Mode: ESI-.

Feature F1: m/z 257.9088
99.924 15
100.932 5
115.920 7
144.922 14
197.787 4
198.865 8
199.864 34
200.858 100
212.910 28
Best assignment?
Likely inorganic or metal-containing ion. Estimated probability 0.80. RT = 316 s Collision energy 21.5.

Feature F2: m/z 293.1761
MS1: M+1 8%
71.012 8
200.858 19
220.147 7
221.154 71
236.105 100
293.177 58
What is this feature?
Ion formula C17H25O4-; adduct and structure open. A better scan would help confirm this. Estimated probability 0.97. RT = 318 s Collision energy 21.5.
Fragment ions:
293.177 = C17H25O4- (precursor)
236.105 = C13H16O4-•
221.154 = C14H21O2- (loss of C3H4O2)

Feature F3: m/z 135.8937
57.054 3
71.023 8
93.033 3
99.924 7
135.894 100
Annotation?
Likely inorganic or metal-containing ion. A better scan would help confirm this. Estimated probability 0.78. RT = 314 s Collision energy 21.5.

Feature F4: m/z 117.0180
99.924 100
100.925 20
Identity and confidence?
Likely inorganic or metal-containing ion. A better scan would help confirm this. Estimated probability 0.78. The spectrum may be mixed. RT = 318 s Collision energy 21.5.

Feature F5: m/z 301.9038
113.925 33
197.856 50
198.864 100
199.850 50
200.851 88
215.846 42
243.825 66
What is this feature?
Likely inorganic or metal-containing ion. Estimated probability 0.80. RT = 316 s Collision energy 21.5.

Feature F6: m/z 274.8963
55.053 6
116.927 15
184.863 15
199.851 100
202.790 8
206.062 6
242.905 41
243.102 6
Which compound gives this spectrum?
Likely inorganic or metal-containing ion. Estimated probability 0.80. RT = 315 s Collision energy 21.5.

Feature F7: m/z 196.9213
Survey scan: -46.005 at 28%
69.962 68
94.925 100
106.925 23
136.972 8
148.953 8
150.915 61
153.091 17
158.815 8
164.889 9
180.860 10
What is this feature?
Likely inorganic or metal-containing ion. Estimated probability 0.80. RT = 318 s Collision energy 21.5.

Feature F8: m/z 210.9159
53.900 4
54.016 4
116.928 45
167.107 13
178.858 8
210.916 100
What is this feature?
Likely inorganic or metal-containing ion. A better scan would help confirm this. Estimated probability 0.78. RT = 312 s Collision energy 21.5.

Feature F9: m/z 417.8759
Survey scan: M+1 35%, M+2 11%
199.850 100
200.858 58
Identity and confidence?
Likely inorganic or metal-containing ion. Estimated probability 0.80. RT = 313 s Collision energy 21.5.

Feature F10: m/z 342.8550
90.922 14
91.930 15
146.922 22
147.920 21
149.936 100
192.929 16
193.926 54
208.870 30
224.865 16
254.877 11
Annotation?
Likely inorganic or metal-containing ion. Estimated probability 0.80. RT = 313 s Collision energy 21.5.

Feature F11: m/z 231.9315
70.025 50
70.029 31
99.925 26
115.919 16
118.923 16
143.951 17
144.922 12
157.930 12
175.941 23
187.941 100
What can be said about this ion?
Likely inorganic or metal-containing ion. Estimated probability 0.80. RT = 315 s Collision energy 21.5.

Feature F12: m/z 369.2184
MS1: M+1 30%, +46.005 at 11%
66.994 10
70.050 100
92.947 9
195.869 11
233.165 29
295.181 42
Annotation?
Ion formula probably C22H29N2O3-. A better scan would help confirm this. RT = 314 s Collision energy 21.5.

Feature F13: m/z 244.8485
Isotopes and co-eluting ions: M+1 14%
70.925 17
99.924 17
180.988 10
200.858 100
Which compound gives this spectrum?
Likely inorganic or metal-containing ion. A better scan would help confirm this. Estimated probability 0.78. RT = 318 s Collision energy 21.5.

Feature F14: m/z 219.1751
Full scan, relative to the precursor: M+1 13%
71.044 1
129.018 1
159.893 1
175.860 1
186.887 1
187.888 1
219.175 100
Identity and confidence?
Likely inorganic or metal-containing ion. A better scan would help confirm this. Estimated probability 0.78. RT = 313 s Collision energy 21.5.

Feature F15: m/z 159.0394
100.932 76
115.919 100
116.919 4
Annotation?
Likely inorganic or metal-containing ion. Estimated probability 0.80. The spectrum may be mixed. RT = 312 s Collision energy 21.5.

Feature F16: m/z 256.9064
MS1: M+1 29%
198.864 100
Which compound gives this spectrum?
Likely inorganic or metal-containing ion. A better scan would help confirm this. Estimated probability 0.78. RT = 317 s Collision energy 21.5.

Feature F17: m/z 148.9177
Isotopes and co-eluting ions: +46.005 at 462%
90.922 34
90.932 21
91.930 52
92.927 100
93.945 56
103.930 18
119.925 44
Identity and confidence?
Likely inorganic or metal-containing ion. Estimated probability 0.80. RT = 318 s Collision energy 21.5.

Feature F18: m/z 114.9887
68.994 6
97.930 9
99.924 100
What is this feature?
Likely inorganic or metal-containing ion. A better scan would help confirm this. Estimated probability 0.78. The spectrum may be mixed. RT = 316 s Collision energy 21.5.

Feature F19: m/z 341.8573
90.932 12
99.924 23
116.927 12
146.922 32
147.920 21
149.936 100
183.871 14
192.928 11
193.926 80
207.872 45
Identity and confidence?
Likely inorganic or metal-containing ion. Estimated probability 0.80. RT = 313 s Collision energy 21.5.

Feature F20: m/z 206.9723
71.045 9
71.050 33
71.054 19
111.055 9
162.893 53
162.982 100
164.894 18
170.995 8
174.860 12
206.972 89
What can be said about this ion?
Likely inorganic or metal-containing ion. Estimated probability 0.80. The spectrum may be mixed. RT = 317 s Collision energy 21.5.

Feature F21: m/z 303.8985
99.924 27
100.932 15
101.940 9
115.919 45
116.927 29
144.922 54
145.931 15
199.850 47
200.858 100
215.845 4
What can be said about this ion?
Likely inorganic or metal-containing ion. Estimated probability 0.80. RT = 314 s Collision energy 21.5.

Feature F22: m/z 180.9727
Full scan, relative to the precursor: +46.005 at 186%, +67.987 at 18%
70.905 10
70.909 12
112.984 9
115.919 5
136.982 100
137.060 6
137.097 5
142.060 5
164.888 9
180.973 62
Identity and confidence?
Likely inorganic or metal-containing ion. Estimated probability 0.80. RT = 313 s Collision energy 21.5.

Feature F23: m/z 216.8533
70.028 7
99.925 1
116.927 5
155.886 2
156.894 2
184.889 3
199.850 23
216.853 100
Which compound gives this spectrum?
Likely inorganic or metal-containing ion. Estimated probability 0.80. RT = 316 s Collision energy 21.5.

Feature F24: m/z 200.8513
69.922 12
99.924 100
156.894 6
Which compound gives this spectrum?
Likely inorganic or metal-containing ion. Estimated probability 0.80. The spectrum may be mixed. RT = 316 s Collision energy 21.5.

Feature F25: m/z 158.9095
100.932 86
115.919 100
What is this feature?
Likely inorganic or metal-containing ion. Estimated probability 0.80. The spectrum may be mixed. RT = 313 s Collision energy 21.5.

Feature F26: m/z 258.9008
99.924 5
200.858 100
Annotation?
Likely inorganic or metal-containing ion. A better scan would help confirm this. Estimated probability 0.78. RT = 317 s Collision energy 21.5.

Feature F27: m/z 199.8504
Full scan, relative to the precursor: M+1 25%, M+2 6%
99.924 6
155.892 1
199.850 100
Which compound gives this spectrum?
Likely inorganic or metal-containing ion. A better scan would help confirm this. Estimated probability 0.78. RT = 313 s Collision energy 21.5.

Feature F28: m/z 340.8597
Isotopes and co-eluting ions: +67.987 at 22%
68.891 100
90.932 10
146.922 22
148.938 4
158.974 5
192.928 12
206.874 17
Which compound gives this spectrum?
Likely inorganic or metal-containing ion. Estimated probability 0.65. RT = 315 s Collision energy 21.5.

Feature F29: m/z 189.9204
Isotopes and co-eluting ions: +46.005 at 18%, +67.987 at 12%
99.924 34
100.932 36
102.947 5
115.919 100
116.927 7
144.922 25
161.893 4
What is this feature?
Likely inorganic or metal-containing ion. Estimated probability 0.80. RT = 312 s Collision energy 21.5.

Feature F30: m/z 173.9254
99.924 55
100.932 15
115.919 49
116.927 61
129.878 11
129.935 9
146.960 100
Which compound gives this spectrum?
Likely inorganic or metal-containing ion. Estimated probability 0.80. RT = 314 s Collision energy 21.5.

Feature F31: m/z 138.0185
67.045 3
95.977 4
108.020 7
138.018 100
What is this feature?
Likely inorganic or metal-containing ion. A better scan would help confirm this. Estimated probability 0.78. RT = 316 s Collision energy 21.5.

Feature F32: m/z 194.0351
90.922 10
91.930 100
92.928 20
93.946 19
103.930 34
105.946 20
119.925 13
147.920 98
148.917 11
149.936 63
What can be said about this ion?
Likely inorganic or metal-containing ion. Estimated probability 0.80. The spectrum may be mixed. RT = 313 s Collision energy 21.5.

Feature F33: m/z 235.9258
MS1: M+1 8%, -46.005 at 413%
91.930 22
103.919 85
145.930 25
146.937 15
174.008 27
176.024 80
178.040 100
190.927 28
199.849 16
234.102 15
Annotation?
Likely inorganic or metal-containing ion. Estimated probability 0.80. RT = 316 s Collision energy 21.5.

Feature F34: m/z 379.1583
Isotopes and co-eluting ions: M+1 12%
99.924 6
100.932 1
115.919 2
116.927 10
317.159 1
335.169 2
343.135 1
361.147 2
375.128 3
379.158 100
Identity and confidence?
Likely metal adduct ion. Estimated probability 0.55. RT = 317 s Collision energy 21.5.

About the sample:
Sample origin: Solanum lycopersicum
Mass spectrometer: Thermo Q Exactive Plus Orbitrap
Preparation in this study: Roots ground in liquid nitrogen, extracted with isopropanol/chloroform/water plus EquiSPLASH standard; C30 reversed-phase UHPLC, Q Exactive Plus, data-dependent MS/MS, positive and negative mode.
Material: roots
Method: C30 reversed phase, negative mode
Extract: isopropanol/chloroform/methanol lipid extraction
Treatment: control (no waterlogging)
Strain: Moneymaker
Data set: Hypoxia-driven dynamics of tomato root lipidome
